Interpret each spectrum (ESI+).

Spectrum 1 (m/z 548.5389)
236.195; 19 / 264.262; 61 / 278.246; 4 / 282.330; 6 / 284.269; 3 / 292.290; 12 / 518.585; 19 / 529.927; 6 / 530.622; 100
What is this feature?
Composition C36H70NO2+; not identified further. A better scan would help confirm this. Some main peaks are unassigned, so the spectrum may be mixed. tR 1366 s.

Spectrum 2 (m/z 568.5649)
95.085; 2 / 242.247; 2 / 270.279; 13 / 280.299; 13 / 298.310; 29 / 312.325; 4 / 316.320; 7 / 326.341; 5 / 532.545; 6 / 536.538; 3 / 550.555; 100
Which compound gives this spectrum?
Tentatively the lipid Cer 36:0;O2 (C36H73NO3, [M+H]+). (p = 0.70). tR 1366 s.
Peaks: 550.555 C36H72NO2+ loss of H2O | 532.545 C36H70NO+ loss of 2 H2O | 326.341 C21H44NO+ | 316.320 C19H42NO2+ | 298.310 C19H40NO+ | 280.299 C19H38N+ | 270.279 C17H36NO+

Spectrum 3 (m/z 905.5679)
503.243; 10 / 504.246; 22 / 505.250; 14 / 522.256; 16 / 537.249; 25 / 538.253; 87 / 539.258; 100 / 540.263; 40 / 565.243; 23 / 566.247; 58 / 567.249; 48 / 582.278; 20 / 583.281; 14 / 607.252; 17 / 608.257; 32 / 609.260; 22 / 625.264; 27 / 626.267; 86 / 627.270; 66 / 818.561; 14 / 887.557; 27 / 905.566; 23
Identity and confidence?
[M+H]+ of C55H74N4O7; a weak lead is C=Cc1c(C)c2cc3nc(c4c5nc(cc6[nH]c(cc1[nH]2)c(C)c6CC)C(C)=C5C(=O)OC4(O)C(=O)OC)C(CCC(=O)OCC=C(C)CCCC(C)CCCC(C)CCCC(C)C)C3C or something close to it. What was isolated is the M+2 isotope of that ion. (p = 0.56). tR 1365 s.

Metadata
Source given for the study: soil microbial community
Mass spectrometer: LTQ Orbitrap Velos Pro
Time: 20 min after wet-up
Method: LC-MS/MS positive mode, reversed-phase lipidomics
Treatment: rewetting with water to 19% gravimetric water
Material: arid grassland soil
Dataset: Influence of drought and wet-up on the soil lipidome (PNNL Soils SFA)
